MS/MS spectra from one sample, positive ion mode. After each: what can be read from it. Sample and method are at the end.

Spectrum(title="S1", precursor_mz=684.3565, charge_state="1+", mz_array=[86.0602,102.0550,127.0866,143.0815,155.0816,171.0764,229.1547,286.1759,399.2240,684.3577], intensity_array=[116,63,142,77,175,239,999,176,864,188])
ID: Ranked ion formulas (unconfirmed): C30H50N7O11+ (score 0.23, explains 100%). By mass alone: 171.0764 C7H11N2O3+, 155.0816 C7H11N2O2+, 143.0815 C6H11N2O2+, 127.0866 C6H11N2O+, 102.0550 C4H8NO2+, 86.0602 C4H8NO+. Observed at 124 s.

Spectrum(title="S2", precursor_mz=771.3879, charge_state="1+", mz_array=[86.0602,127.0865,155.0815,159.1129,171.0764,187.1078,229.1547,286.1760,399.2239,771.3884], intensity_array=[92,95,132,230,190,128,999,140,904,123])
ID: Tentative composition C33H55N8O13+. Observed at 125 s.
Peak assignments: 86.0602 C4H8NO+; 127.0865 C6H11N2O+; 155.0815 C7H11N2O2+; 159.1129 C7H15N2O2+; 171.0764 C7H11N2O3+; 187.1078 C8H15N2O3+; 229.1547 C11H21N2O3+; 286.1760 C13H24N3O4+; 771.3884 C33H55N8O13+ precursor

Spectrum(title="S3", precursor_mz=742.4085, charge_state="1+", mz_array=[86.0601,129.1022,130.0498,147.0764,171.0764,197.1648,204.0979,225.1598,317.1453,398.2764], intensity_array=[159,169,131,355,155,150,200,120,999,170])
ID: Tentative composition C32H56N9O11+. Observed at 125 s.
Peak assignments: 86.0601 C4H8NO+; 129.1022 C6H13N2O+; 130.0498 C5H8NO3+; 147.0764 C5H11N2O3+; 171.0764 C7H11N2O3+; 197.1648 C11H21N2O+; 204.0979 C7H14N3O4+; 225.1598 C12H21N2O2+

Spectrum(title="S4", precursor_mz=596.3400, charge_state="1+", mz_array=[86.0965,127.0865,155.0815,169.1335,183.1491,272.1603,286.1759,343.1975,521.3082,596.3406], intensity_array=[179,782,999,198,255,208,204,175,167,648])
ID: Likely formula C27H45N7O8 ([M+H]+, ion C27H46N7O8+). Observed at 126 s.
Peak assignments: 86.0965 C5H12N+; 127.0865 C6H11N2O+; 155.0815 C7H11N2O2+; 169.1335 C9H17N2O+; 183.1491 C10H19N2O+; 272.1603 C12H22N3O4+; 286.1759 C13H24N3O4+; 343.1975 C15H27N4O5+; 521.3082 C25H41N6O6+ (loss of C2H5NO2); 596.3406 C27H46N7O8+ precursor

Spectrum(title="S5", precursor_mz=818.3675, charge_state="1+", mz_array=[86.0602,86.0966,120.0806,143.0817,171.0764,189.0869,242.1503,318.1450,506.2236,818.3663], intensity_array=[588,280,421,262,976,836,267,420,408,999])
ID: By mass alone: 171.0764 C7H11N2O3+, 143.0817 C6H11N2O2+, 120.0806 C8H10N+, 86.0966 C5H12N+, 86.0602 C4H8NO+. Commonly read as 120.0806 (phenylalanine immonium), 86.0966 (leucine or isoleucine immonium), though other structures fit. Observed at 126 s.

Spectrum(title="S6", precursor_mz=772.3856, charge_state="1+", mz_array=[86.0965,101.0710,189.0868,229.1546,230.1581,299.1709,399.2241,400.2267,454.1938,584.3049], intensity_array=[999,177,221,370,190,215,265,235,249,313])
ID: By mass alone: 101.0710 C4H9N2O+, 86.0965 C5H12N+. Commonly read as 86.0965 (leucine or isoleucine immonium), though other structures fit. Observed at 127 s.

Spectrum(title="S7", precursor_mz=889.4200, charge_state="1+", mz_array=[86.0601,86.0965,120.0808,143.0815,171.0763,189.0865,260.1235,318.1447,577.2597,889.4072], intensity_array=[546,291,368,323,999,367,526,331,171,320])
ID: By mass alone: 171.0763 C7H11N2O3+, 143.0815 C6H11N2O2+, 120.0808 C8H10N+, 86.0965 C5H12N+, 86.0601 C4H8NO+. Commonly read as 120.0808 (phenylalanine immonium), 86.0965 (leucine or isoleucine immonium), though other structures fit. Observed at 127 s.

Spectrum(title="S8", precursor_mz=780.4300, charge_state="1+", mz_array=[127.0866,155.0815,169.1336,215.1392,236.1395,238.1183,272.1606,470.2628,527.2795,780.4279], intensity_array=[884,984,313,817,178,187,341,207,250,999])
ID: By mass alone: 169.1336 C9H17N2O+, 155.0815 C7H11N2O2+, 127.0866 C6H11N2O+. Observed at 128 s.

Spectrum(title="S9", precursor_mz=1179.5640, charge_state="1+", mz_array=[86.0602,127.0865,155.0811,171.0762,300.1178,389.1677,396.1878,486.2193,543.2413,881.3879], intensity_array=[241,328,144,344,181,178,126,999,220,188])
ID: By mass alone: 171.0762 C7H11N2O3+, 127.0865 C6H11N2O+, 86.0602 C4H8NO+. Observed at 128 s.

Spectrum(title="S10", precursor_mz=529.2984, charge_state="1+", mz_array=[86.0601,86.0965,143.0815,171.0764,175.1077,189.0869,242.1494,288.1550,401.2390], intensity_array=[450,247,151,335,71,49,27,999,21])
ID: Tentative composition C23H41N6O8+. Observed at 128 s.
Peak assignments: 86.0601 C4H8NO+; 86.0965 C5H12N+; 143.0815 C6H11N2O2+; 171.0764 C7H11N2O3+; 175.1077 C7H15N2O3+; 189.0869 C7H13N2O4+; 288.1550 C12H22N3O5+

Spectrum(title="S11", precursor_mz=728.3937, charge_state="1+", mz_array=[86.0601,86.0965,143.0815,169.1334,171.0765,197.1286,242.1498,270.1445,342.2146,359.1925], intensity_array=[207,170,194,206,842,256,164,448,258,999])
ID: Likely formula C31H53N9O11 ([M+H]+, ion C31H54N9O11+). Observed at 129 s.
Peak assignments: 86.0601 C4H8NO+; 86.0965 C5H12N+; 143.0815 C6H11N2O2+; 169.1334 C9H17N2O+; 171.0765 C7H11N2O3+; 197.1286 C10H17N2O2+; 242.1498 C11H20N3O3+; 270.1445 C12H20N3O4+

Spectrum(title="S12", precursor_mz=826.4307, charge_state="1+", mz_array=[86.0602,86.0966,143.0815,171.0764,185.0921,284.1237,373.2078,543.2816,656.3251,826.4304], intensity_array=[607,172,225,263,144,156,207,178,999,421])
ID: Likely formula C36H59N9O13 ([M+H]+, ion C36H60N9O13+). Observed at 129 s.
Peak assignments: 86.0602 C4H8NO+; 86.0966 C5H12N+; 143.0815 C6H11N2O2+; 171.0764 C7H11N2O3+; 185.0921 C8H13N2O3+; 284.1237 C12H18N3O5+; 656.3251 C28H46N7O11+; 826.4304 C36H60N9O13+ precursor

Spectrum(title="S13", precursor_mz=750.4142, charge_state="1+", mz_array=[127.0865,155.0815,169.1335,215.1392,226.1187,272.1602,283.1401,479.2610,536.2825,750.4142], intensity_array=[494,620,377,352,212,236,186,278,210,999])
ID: Likely formula C34H55N9O10 ([M+H]+, ion C34H56N9O10+). Observed at 129 s.
Peak assignments: 127.0865 C6H11N2O+; 155.0815 C7H11N2O2+; 169.1335 C9H17N2O+; 215.1392 C10H19N2O3+; 226.1187 C10H16N3O3+; 272.1602 C12H22N3O4+; 283.1401 C12H19N4O4+; 536.2825 C24H38N7O7+; 750.4142 C34H56N9O10+ precursor
Structure candidates for C34H55N9O10 [M+H]+, most likely first: CC(NC(=O)C1CCCN1C(=O)CN)C(=O)NCC(=O)N1CCCC1C(=O)NC(C(=O)NCC(=O)N1CCCC1C(=O)NC(C(=O)O)C(C)C)C(C)C (in silico), p=21%; something else, p=79%

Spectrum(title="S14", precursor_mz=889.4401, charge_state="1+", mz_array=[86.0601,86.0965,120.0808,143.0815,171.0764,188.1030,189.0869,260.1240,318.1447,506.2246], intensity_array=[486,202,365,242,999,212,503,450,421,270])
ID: Tentative composition C40H61N10O13+. Observed at 130 s.
Peak assignments: 86.0601 C4H8NO+; 86.0965 C5H12N+; 120.0808 C8H10N+; 143.0815 C6H11N2O2+; 171.0764 C7H11N2O3+; 188.1030 C7H14N3O3+; 189.0869 C7H13N2O4+; 260.1240 C10H18N3O5+; 318.1447 C16H20N3O4+

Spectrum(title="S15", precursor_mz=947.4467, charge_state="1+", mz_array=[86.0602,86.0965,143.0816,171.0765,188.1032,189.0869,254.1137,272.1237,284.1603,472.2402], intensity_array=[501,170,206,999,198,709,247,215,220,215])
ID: Tentatively CC(C)CC(NC(=O)CNC(=O)C1CC(O)CN1C(=O)C(NC(=O)CNC(=O)C1CC(O)CN1C(=O)C(Cc1ccccc1)NC(=O)CN)C(C)O)C(=O)N1CC(O)CC1C(=O)NCC(=O)O or a related isomer (C42H62N10O15, [M+H]+). Class: Carboxylic acids and derivatives. Observed at 130 s.
Peak assignments: 86.0602 C4H8NO+; 86.0965 C5H12N+; 143.0816 C6H11N2O2+; 171.0765 C7H11N2O3+; 188.1032 C7H14N3O3+; 189.0869 C7H13N2O4+; 254.1137 C11H16N3O4+; 272.1237 C11H18N3O5+; 284.1603 C13H22N3O4+
Structure candidates for C42H62N10O15 [M+H]+, most likely first: CC(C)CC(NC(=O)CNC(=O)C1CC(O)CN1C(=O)C(NC(=O)CNC(=O)C1CC(O)CN1C(=O)C(Cc1ccccc1)NC(=O)CN)C(C)O)C(=O)N1CC(O)CC1C(=O)NCC(=O)O, p=56%; something else, p=44%

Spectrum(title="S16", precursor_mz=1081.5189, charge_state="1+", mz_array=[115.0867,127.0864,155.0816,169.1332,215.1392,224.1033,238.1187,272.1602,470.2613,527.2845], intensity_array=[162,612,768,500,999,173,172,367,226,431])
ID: By mass alone: 155.0816 C7H11N2O2+, 127.0864 C6H11N2O+, 115.0867 C5H11N2O+. Observed at 130 s.

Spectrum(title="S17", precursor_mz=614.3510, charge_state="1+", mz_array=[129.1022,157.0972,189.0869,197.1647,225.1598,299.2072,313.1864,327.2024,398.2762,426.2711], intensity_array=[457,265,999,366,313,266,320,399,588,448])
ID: Likely formula C27H47N7O9 ([M+H]+, ion C27H48N7O9+). Observed at 131 s.
Peak assignments: 129.1022 C6H13N2O+; 157.0972 C7H13N2O2+; 189.0869 C7H13N2O4+; 197.1647 C11H21N2O+; 225.1598 C12H21N2O2+; 299.2072 C14H27N4O3+

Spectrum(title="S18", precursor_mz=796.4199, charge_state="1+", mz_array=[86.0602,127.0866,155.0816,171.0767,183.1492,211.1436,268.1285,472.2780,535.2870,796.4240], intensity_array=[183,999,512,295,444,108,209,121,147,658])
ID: Likely formula C35H57N9O12 ([M+H]+, ion C35H58N9O12+). Observed at 132 s.
Peak assignments: 86.0602 C4H8NO+; 127.0866 C6H11N2O+; 155.0816 C7H11N2O2+; 171.0767 C7H11N2O3+; 183.1492 C10H19N2O+; 211.1436 C11H19N2O2+; 268.1285 C12H18N3O4+; 796.4240 C35H58N9O12+ precursor

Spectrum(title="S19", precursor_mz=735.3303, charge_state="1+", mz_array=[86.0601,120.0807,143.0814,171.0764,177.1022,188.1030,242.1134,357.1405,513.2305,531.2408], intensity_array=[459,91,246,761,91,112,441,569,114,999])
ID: Likely formula C32H46N8O12 ([M+H]+, ion C32H47N8O12+). Observed at 132 s.
Peak assignments: 86.0601 C4H8NO+; 120.0807 C8H10N+; 143.0814 C6H11N2O2+; 171.0764 C7H11N2O3+; 177.1022 C10H13N2O+; 188.1030 C7H14N3O3+; 242.1134 C10H16N3O4+; 513.2305 C21H33N6O9+; 531.2408 C21H35N6O10+
Structure candidates for C32H46N8O12 [M+H]+, most likely first: CC(NC(=O)CNC(=O)C1CC(O)CN1C(=O)C(Cc1ccccc1)NC(=O)CN)C(=O)NC(CC(=O)O)C(=O)NCC(=O)NC(C(=O)O)C(C)C (in silico), p=14%; something else, p=86%

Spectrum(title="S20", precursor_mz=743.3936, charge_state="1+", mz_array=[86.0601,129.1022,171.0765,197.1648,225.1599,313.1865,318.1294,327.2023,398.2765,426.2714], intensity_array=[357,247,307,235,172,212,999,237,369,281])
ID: Tentative composition C32H55N8O12+. Observed at 132 s.
Peak assignments: 86.0601 C4H8NO+; 129.1022 C6H13N2O+; 171.0765 C7H11N2O3+; 197.1648 C11H21N2O+; 225.1599 C12H21N2O2+; 318.1294 C12H20N3O7+

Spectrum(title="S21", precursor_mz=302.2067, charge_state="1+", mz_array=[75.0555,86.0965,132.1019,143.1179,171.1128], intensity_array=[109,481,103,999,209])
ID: Tentatively Gly-Leu-Ile, CCC(C)C(NC(=O)C(CC(C)C)NC(=O)CN)C(=O)O or a related isomer (C14H27N3O4, [M+H]+). Observed at 133 s.
Peak assignments: 75.0555 C2H7N2O+; 86.0965 C5H12N+; 132.1019 C6H14NO2+; 143.1179 C7H15N2O+; 171.1128 C8H15N2O2+
Structure candidates for C14H27N3O4 [M+H]+, most likely first: Gly-Ile-Ile, CCC(C)C(NC(=O)C(NC(=O)CN)C(C)CC)C(=O)O, p=17%; Gly-Leu-Ile, CCC(C)C(NC(=O)C(CC(C)C)NC(=O)CN)C(=O)O, p=5%; Gly-Ile-Leu, CCC(C)C(NC(=O)CN)C(=O)NC(CC(C)C)C(=O)O, p=4%; something else, p=74%

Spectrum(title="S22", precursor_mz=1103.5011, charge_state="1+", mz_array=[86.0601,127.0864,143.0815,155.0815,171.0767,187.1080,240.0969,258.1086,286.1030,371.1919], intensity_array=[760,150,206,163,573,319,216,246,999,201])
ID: By mass alone: 171.0767 C7H11N2O3+, 155.0815 C7H11N2O2+, 143.0815 C6H11N2O2+, 127.0864 C6H11N2O+, 86.0601 C4H8NO+. Observed at 133 s.

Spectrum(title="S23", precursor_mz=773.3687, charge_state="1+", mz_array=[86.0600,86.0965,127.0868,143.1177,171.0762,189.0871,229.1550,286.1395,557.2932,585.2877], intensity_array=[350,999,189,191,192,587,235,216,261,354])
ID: By mass alone: 171.0762 C7H11N2O3+, 143.1177 C7H15N2O+, 127.0868 C6H11N2O+, 86.0965 C5H12N+, 86.0600 C4H8NO+. Commonly read as 86.0965 (leucine or isoleucine immonium), though other structures fit. Observed at 134 s.

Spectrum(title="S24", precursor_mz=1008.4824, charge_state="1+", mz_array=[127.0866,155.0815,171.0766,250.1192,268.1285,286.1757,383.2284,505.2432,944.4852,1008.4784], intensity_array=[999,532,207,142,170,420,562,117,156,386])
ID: By mass alone: 171.0766 C7H11N2O3+, 155.0815 C7H11N2O2+, 127.0866 C6H11N2O+. Observed at 136 s.

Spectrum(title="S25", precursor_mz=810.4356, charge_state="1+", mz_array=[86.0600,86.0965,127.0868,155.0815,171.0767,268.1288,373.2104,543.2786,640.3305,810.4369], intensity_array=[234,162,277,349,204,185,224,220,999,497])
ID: Tentative composition C36H60N9O12+. This ion alone may not settle the call. Observed at 136 s.
Peak assignments: 86.0600 C4H8NO+; 86.0965 C5H12N+; 127.0868 C6H11N2O+; 155.0815 C7H11N2O2+; 171.0767 C7H11N2O3+; 268.1288 C12H18N3O4+; 373.2104 C17H25N8O2+; 810.4369 C36H60N9O12+ precursor

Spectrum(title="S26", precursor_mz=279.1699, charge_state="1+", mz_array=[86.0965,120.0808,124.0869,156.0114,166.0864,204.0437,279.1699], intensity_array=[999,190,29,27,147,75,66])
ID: Tentatively H-Leu-Phe-OH, CC(C)CC(N)C(=O)NC(Cc1ccccc1)C(=O)O or a related isomer (C15H22N2O3, [M+H]+). Observed at 137 s.
Peak assignments: 86.0965 C5H12N+; 120.0808 C8H10N+; 166.0864 C9H12NO2+; 279.1699 C15H23N2O3+ precursor
Structure candidates for C15H22N2O3 [M+H]+, most likely first: H-Leu-Phe-OH, CC(C)CC(N)C(=O)NC(Cc1ccccc1)C(=O)O, p=52%; H-Ile-Phe, CCC(C)C(N)C(=O)NC(Cc1ccccc1)C(=O)O, p=6%; something else, p=42%

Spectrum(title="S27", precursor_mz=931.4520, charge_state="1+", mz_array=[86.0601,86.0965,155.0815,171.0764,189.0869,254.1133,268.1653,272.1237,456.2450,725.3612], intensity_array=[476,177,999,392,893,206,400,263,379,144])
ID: By mass alone: 171.0764 C7H11N2O3+, 155.0815 C7H11N2O2+, 86.0965 C5H12N+, 86.0601 C4H8NO+. Commonly read as 86.0965 (leucine or isoleucine immonium), though other structures fit. Observed at 140 s.

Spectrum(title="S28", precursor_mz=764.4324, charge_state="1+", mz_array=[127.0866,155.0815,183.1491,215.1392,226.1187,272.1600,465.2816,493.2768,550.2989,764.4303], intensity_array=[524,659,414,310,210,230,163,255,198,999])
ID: Tentative composition C35H58N9O10+. Observed at 142 s.
Peak assignments: 127.0866 C6H11N2O+; 155.0815 C7H11N2O2+; 183.1491 C10H19N2O+; 215.1392 C10H19N2O3+; 226.1187 C10H16N3O3+; 272.1600 C12H22N3O4+; 550.2989 C25H40N7O7+; 764.4303 C35H58N9O10+ precursor
Structure candidates for C35H57N9O10 [M+H]+, most likely first: CCC(C)C(NC(=O)C1CCCN1C(=O)CNC(=O)C(C)NC(=O)C1CCCN1C(=O)CN)C(=O)NCC(=O)N1CCCC1C(=O)NC(C(=O)O)C(C)C, p=19%; CC(C)CC(NC(=O)C1CCCN1C(=O)CNC(=O)C(C)NC(=O)C1CCCN1C(=O)CN)C(=O)NCC(=O)N1CCCC1C(=O)NC(C(=O)O)C(C)C (in silico), p=7%; something else, p=74%

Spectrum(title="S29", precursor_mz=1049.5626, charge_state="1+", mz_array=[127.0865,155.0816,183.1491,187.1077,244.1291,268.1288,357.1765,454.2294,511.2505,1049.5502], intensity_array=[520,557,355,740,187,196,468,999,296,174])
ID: By mass alone: 155.0816 C7H11N2O2+, 127.0865 C6H11N2O+. Observed at 143 s.

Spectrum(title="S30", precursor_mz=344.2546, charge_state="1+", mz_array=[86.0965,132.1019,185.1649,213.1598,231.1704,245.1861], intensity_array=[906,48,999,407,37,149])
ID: Tentatively Val-Leu-Ile, CCC(C)C(NC(=O)C(CC(C)C)NC(=O)C(N)C(C)C)C(=O)O or a related isomer (C17H33N3O4, [M+H]+). Observed at 144 s.
Peak assignments: 86.0965 C5H12N+; 132.1019 C6H14NO2+; 185.1649 C10H21N2O+; 213.1598 C11H21N2O2+; 245.1861 C12H25N2O3+ (loss of C5H9NO)

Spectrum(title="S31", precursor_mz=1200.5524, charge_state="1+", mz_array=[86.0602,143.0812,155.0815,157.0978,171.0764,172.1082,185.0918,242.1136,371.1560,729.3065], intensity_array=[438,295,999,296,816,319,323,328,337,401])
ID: By mass alone: 172.1082 C7H14N3O2+, 171.0764 C7H11N2O3+, 157.0978 C7H13N2O2+, 155.0815 C7H11N2O2+, 143.0812 C6H11N2O2+, 86.0602 C4H8NO+. Observed at 149 s.

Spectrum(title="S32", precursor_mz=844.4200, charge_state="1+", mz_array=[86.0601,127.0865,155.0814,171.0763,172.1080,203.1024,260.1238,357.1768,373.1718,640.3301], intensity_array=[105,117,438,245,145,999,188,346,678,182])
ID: Tentative composition C39H58N9O12+. Observed at 153 s.
Peak assignments: 86.0601 C4H8NO+; 127.0865 C6H11N2O+; 155.0814 C7H11N2O2+; 171.0763 C7H11N2O3+; 172.1080 C7H14N3O2+; 203.1024 C8H15N2O4+; 260.1238 C10H18N3O5+; 640.3301 C28H46N7O10+

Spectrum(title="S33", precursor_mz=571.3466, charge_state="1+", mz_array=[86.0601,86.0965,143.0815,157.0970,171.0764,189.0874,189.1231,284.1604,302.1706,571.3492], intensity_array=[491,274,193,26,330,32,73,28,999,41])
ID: Tentative composition C26H47N6O8+. Observed at 156 s.
Peak assignments: 86.0601 C4H8NO+; 86.0965 C5H12N+; 143.0815 C6H11N2O2+; 171.0764 C7H11N2O3+; 189.1231 C8H17N2O3+; 302.1706 C13H24N3O5+; 571.3492 C26H47N6O8+ precursor

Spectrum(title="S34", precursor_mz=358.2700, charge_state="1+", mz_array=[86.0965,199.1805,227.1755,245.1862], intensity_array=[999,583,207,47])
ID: Likely formula C18H35N3O4 ([M+H]+, ion C18H36N3O4+). Observed at 158 s.
Peak assignments: 86.0965 C5H12N+; 199.1805 C11H23N2O+; 227.1755 C12H23N2O2+; 245.1862 C12H25N2O3+
Structure candidates for C18H35N3O4 [M+H]+, most likely first: Leu-leu-leu, CC(C)CC(N)C(=O)NC(CC(C)C)C(=O)NC(CC(C)C)C(=O)O, p=15%; Ile-Ile-Ile, CCC(C)C(N)C(=O)NC(C(=O)NC(C(=O)O)C(C)CC)C(C)CC, p=4%; something else, p=81%

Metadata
Species: Bacillus
MS platform: Q Exactive
Preparation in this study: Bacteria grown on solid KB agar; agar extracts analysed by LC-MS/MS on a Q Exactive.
Time: 48 h
Strain: FZB42
Study: Pseud Bac interaction
Tags: Bacterial interactions
Accession: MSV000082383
